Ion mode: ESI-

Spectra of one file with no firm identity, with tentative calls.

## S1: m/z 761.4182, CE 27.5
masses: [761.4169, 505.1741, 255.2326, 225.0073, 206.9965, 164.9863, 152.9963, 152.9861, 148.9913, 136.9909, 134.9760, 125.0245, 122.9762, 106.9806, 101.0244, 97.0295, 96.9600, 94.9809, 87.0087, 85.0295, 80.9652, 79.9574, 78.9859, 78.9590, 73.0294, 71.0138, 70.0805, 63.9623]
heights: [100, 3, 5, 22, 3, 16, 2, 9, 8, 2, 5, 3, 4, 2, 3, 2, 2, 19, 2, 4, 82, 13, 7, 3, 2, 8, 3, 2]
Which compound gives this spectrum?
Tentatively the lipid SQDG 29:3;O (C38H66O13S, [M-H]-). Estimated probability 0.56.

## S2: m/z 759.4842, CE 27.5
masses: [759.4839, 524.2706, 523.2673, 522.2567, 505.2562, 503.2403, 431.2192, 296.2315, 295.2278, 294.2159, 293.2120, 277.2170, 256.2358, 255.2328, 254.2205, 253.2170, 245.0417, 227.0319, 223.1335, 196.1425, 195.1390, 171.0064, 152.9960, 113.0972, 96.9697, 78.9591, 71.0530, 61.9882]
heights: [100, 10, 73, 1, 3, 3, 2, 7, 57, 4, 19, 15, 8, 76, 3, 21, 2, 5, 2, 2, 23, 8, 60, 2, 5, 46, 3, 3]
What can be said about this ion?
Ion C40H72O11P-, likely [M-H]- of C40H73O11P; structure open. Likely class: Glycerophospholipids. Estimated probability 0.97.

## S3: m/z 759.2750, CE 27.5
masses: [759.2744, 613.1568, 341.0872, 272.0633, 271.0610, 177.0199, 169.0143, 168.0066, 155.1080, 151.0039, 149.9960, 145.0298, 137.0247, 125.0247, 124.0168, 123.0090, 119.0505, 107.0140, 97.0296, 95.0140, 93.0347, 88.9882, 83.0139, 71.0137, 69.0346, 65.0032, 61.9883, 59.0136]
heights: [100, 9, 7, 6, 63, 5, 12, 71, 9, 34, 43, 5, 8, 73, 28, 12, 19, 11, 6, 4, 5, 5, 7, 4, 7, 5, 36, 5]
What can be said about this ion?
Low-mass fragments fit 155.1080 C9H15O2-, 125.0247 C6H5O3-, 83.0139 C4H3O2-.

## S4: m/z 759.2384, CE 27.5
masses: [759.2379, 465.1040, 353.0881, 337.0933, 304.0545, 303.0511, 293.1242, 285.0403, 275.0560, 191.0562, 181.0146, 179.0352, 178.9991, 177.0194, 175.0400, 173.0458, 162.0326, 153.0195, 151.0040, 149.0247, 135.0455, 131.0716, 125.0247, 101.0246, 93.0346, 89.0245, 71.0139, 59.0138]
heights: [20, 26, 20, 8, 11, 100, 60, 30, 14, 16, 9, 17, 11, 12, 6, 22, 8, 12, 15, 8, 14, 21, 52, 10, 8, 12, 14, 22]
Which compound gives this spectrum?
Low-mass fragments fit 173.0458 C7H9O5-, 125.0247 C6H5O3-, 59.0138 C2H3O2-.

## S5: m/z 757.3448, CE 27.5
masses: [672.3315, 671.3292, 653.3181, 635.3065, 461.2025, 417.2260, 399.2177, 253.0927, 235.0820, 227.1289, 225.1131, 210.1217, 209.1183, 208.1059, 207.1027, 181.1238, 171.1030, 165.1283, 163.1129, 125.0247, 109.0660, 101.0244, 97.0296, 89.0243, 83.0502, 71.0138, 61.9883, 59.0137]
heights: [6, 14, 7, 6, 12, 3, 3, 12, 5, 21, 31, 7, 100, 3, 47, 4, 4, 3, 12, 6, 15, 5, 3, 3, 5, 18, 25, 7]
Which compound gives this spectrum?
Ion formula probably C34H58ClO16-. Estimated probability 0.56.

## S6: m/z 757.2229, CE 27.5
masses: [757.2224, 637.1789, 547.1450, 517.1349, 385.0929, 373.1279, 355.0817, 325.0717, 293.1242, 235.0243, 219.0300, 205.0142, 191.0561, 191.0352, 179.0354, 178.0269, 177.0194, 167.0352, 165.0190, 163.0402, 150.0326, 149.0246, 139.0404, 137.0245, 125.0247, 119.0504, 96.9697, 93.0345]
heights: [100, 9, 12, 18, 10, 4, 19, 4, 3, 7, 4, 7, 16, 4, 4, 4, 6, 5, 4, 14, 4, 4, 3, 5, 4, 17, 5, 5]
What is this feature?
Low-mass fragments fit 139.0404 C7H7O3-, 125.0247 C6H5O3-, 93.0345 C6H5O-. Possible markers: 93.0345 (phenolate). Tentative formulas, best first: C30H47O18P2- 0.68. If right, neutral C30H48O18P2, [M-H]-.

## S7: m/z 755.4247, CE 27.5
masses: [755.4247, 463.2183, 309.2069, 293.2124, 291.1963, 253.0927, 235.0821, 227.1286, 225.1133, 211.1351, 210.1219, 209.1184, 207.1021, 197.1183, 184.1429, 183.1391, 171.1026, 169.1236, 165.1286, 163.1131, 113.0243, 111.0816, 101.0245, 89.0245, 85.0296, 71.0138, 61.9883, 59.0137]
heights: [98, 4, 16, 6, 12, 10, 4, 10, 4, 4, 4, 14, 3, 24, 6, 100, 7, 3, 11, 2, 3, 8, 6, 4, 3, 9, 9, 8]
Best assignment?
Ion formula probably C39H63O14-. Estimated probability 0.66.

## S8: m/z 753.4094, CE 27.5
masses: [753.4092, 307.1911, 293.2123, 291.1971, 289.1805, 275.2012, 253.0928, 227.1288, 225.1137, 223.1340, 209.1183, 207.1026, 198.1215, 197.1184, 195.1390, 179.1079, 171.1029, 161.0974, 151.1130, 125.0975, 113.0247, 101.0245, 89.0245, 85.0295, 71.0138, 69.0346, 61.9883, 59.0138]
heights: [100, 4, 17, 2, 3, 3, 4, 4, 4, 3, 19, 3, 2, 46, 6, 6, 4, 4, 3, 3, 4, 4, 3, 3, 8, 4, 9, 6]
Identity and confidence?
Ion formula probably C39H61O14-. Estimated probability 0.56.

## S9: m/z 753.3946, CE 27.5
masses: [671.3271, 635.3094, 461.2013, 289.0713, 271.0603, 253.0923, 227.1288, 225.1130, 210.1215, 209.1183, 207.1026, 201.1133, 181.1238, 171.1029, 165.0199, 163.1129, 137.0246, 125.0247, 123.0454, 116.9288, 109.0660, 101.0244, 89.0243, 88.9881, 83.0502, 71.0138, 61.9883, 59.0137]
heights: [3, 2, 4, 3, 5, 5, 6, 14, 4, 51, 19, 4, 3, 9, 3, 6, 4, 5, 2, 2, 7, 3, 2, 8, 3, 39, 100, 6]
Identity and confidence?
Low-mass fragments fit 171.1029 C9H15O3-, 109.0660 C7H9O-, 71.0138 C3H3O2-.

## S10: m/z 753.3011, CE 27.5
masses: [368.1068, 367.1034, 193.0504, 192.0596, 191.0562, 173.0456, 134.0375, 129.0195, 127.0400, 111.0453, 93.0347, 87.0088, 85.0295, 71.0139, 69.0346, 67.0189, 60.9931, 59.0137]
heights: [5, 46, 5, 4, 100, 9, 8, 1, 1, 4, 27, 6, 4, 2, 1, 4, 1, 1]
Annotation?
Low-mass fragments fit 93.0347 C6H5O-, 87.0088 C3H3O3-. Possible markers: 93.0347 (phenolate).

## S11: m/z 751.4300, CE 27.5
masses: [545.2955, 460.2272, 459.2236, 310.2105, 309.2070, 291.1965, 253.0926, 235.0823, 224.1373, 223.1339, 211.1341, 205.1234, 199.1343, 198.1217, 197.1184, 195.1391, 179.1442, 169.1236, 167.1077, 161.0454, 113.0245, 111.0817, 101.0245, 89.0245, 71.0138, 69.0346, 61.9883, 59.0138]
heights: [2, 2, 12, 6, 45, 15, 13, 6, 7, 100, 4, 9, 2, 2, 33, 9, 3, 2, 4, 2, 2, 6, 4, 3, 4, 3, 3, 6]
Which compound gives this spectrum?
Low-mass fragments fit 111.0817 C7H11O-, 59.0138 C2H3O2-. Tentative formulas, best first: C39H64N2O10P- 0.11.

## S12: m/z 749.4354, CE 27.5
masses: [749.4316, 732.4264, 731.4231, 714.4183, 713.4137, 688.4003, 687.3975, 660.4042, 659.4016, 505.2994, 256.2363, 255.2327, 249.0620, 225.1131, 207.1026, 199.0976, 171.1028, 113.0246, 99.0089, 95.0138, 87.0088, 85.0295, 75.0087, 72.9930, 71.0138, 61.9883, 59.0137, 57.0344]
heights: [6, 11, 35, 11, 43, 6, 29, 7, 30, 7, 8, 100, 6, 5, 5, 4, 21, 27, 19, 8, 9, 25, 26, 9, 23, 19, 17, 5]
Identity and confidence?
Low-mass fragments fit 113.0246 C5H5O3-, 85.0295 C4H5O2-, 75.0087 C2H3O3-. Possible markers: 113.0246 (hexuronic acid or hexose fragment). Tentative formulas, best first: C47H58FN2O5- 0.41.

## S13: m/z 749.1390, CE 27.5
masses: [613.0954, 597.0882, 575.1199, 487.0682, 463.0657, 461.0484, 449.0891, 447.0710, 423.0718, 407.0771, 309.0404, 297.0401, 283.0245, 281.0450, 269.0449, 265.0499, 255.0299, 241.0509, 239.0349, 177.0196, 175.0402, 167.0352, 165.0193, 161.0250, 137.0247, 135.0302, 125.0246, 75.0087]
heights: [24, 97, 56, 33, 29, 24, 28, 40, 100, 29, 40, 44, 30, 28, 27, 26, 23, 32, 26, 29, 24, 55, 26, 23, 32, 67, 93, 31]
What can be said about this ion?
Ion formula probably C36H29O18-. Estimated probability 0.67.

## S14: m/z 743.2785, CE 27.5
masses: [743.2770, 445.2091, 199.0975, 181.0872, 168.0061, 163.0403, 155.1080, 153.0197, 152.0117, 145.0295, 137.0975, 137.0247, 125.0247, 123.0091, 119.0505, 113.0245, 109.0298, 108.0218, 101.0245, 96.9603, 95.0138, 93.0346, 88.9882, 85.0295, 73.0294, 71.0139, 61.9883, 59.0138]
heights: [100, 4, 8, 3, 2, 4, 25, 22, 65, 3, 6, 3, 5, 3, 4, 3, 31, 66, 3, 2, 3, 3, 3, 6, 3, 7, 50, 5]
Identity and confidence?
Low-mass fragments fit 155.1080 C9H15O2-, 109.0298 C6H5O2-, 71.0139 C3H3O2-.

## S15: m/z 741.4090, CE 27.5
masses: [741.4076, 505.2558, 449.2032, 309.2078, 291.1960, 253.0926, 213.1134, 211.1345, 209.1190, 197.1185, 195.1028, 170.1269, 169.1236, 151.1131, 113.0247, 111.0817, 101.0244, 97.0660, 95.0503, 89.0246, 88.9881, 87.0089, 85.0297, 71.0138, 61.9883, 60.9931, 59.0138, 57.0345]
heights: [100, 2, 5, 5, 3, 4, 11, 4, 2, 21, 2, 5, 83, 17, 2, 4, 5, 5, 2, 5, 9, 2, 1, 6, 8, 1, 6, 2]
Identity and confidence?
Ion formula probably C38H61O14-. Estimated probability 0.77.

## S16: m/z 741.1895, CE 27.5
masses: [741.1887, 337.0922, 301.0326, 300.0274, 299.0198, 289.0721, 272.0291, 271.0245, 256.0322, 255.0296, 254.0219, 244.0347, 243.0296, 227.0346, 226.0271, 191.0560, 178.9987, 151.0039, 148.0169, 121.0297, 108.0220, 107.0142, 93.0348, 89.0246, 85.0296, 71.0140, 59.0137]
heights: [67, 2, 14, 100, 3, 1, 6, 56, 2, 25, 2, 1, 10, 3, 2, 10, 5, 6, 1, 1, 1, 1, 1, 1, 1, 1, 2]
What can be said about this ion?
Tentatively CC1OC(OCC2OC(Oc3c(-c4ccc(O)c(O)c4)oc4cc(O)cc(O)c4c3=O)C(OC3OCC(O)(CO)C3O)C(O)C2O)C(O)C(O)C1O or a related isomer (C32H38O20, [M-H]-). Likely class: Flavonoids. Estimated probability 0.52.
Chance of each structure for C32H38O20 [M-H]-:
  0.20 CC1OC(OCC2OC(Oc3c(-c4ccc(O)c(O)c4)oc4cc(O)cc(O)c4c3=O)C(OC3OCC(O)(CO)C3O)C(O)C2O)C(O)C(O)C1O
  0.05 Helicianeoide B, CC1OC(Oc2c(-c3ccc(O)c(O)c3)oc3cc(O)cc(O)c3c2=O)C(OC2OC(COC3OCC(O)C(O)C3O)C(O)C(O)C2O)C(O)C1O
  0.05 quercetin 3-(2G-xylosylrutinoside), CC1OC(OCC2OC(Oc3c(-c4ccc(O)c(O)c4)oc4cc(O)cc(O)c4c3=O)C(OC3OCC(O)C(O)C3O)C(O)C2O)C(O)C(O)C1O
  0.70 other

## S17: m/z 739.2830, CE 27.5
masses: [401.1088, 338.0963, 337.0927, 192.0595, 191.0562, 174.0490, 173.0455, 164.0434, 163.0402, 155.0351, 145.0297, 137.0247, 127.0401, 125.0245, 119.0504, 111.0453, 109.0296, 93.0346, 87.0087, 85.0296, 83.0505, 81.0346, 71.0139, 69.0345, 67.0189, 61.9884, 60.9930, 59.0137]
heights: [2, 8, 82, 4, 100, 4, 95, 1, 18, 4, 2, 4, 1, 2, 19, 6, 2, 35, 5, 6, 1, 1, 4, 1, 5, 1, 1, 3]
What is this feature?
Low-mass fragments fit 111.0453 C6H7O2-, 93.0346 C6H5O-, 85.0296 C4H5O2-. Possible markers: 93.0346 (phenolate). Tentative formulas, best first: C35H47O17- 0.47.

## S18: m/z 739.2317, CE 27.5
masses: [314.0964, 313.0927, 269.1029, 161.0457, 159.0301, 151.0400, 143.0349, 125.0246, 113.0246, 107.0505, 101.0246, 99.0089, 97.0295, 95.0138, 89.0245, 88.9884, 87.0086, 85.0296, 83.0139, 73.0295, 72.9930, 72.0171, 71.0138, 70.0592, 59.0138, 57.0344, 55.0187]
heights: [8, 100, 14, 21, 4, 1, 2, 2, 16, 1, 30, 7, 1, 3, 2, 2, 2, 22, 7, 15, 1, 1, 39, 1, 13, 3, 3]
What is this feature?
Low-mass fragments fit 101.0246 C4H5O3-, 85.0296 C4H5O2-, 71.0138 C3H3O2-. Tentative formulas, best first: C30H43O21- 0.25.

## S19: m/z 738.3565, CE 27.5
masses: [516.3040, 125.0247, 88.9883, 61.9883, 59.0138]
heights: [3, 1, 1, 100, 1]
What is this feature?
Tentative formulas, best first: C33H56NO17- 0.56.
